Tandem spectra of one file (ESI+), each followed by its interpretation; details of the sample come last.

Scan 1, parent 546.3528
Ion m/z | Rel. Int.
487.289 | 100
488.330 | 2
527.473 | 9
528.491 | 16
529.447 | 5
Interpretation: Composition C26H54NNaO7P+; not identified further. This scan alone may not settle the call. Some main peaks are unassigned, so the spectrum may be mixed. Retention 9.5 min.

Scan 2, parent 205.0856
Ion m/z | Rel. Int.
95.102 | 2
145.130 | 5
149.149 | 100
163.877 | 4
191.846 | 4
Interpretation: Ion formula probably C12H13O3+. This scan alone may not settle the call. Some main peaks are unassigned, so the spectrum may be mixed. Retention 9.1 min.

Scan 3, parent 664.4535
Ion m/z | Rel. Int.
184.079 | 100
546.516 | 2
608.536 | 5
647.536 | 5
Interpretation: Ion formula probably C34H67NO9P+. This scan alone may not settle the call. Some main peaks are unassigned, so the spectrum may be mixed. Retention 9.4 min.

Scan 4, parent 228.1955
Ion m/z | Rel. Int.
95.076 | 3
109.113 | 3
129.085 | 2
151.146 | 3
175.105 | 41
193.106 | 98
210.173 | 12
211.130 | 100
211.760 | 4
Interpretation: Ion formula probably C13H26NO2+. This scan alone may not settle the call. Some main peaks are unassigned, so the spectrum may be mixed. Retention 9.9 min.

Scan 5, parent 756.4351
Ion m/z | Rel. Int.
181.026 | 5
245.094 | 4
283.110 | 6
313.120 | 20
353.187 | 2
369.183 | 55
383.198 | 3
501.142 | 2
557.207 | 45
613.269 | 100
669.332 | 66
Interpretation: Candidate ion formulas, none certain: C48H58N3O5+ 0.08. Retention 9.0 min.

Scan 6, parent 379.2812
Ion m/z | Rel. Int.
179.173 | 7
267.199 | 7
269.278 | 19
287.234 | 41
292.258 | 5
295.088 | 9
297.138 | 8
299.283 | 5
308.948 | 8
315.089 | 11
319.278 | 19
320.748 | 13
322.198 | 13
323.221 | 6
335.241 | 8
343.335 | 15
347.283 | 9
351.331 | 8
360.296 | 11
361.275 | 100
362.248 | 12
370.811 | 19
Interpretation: Composition C21H40NaO4+; not identified further. Another ion of the same compound would help confirm this. Retention 10.0 min.

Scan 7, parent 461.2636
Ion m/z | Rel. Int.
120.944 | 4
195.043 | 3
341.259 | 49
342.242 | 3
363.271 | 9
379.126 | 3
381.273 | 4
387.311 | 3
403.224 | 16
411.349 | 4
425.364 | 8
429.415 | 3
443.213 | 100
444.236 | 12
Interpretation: Composition C21H43NaO7P+; not identified further. This scan alone may not settle the call. Some main peaks are unassigned, so the spectrum may be mixed. Retention 9.5 min.

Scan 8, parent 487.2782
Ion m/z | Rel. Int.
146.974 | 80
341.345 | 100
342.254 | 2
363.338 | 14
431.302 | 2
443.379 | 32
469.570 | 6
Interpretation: Ion formula probably C23H45NaO7P+. This scan alone may not settle the call. Retention 9.2 min.

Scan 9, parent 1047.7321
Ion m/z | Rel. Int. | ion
104.107 | 50 | C5H14NO+
125.000 | 2 | 
184.073 | 84 | C5H15NO4P+
258.110 | 3 | 
341.305 | 2 | 
506.361 | 17 | 
524.371 | 100 | 
525.375 | 12 | 
Interpretation: Composition C52H109N2O14P2+; not identified further. Likely class: Glycerophospholipids. Estimated probability 0.99. Retention 9.2 min.

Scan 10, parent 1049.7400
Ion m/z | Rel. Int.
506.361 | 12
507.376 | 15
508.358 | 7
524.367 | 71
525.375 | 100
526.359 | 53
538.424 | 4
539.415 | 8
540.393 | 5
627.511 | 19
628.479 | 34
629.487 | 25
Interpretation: Composition C52H109N2O14P2+; not identified further. What was isolated is the M+2 isotope of that ion. Retention 9.2 min.

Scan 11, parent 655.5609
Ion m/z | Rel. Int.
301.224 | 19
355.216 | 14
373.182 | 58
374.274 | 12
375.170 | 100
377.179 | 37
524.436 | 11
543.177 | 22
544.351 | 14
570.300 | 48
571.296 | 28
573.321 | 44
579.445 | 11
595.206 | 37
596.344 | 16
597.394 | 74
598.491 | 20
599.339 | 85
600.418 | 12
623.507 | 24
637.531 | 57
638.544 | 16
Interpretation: Ion formula probably C38H75N2O6+. This scan alone may not settle the call. Retention 9.1 min.

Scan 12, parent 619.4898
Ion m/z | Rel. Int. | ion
337.235 | 4 | C18H34NaO4+
338.238 | 2 | 
339.250 | 60 | C18H36NaO4+
619.491 | 100 | C36H68NaO6+ precursor
Interpretation: Ion formula probably C36H68NaO6+. This scan alone may not settle the call. Estimated probability 0.82. Retention 9.0 min.

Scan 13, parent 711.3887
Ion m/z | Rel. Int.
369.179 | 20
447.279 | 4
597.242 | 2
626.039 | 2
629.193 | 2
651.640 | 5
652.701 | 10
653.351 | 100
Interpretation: Unassigned. Retention 9.9 min.

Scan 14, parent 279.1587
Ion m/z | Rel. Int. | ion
95.085 | 6 | C7H11+
109.101 | 5 | C8H13+
123.117 | 4 | C9H15+
135.116 | 3 | 
137.132 | 4 | C10H17+
149.023 | 100 | C8H5O3+
181.157 | 2 | 
195.138 | 3 | 
261.221 | 4 | 
262.181 | 3 | 
Interpretation: Tentatively Dibutyl phthalate, CCCCOC(=O)c1ccccc1C(=O)OCCCC or a related isomer (C16H22O4, [M+H]+). Likely class: Benzene and substituted derivatives. Estimated probability 0.51. Retention 9.6 min.
Structure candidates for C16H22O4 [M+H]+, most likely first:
  51% Dibutyl phthalate, CCCCOC(=O)c1ccccc1C(=O)OCCCC
  7% Diisobutyl phthalate, CC(C)COC(=O)c1ccccc1C(=O)OCC(C)C
  5% MEHP, CCCCC(CC)COC(=O)c1ccccc1C(=O)O
  37% not listed

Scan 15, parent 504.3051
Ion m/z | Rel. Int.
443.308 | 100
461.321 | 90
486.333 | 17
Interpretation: Composition C23H48NNaO7P+; not identified further. This scan alone may not settle the call. Some main peaks are unassigned, so the spectrum may be mixed. Retention 9.5 min.

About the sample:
Instrument: LTQ Velos ETD
Method: LC-MS/MS lipidomics, positive mode
Run type: pooled QC
Title: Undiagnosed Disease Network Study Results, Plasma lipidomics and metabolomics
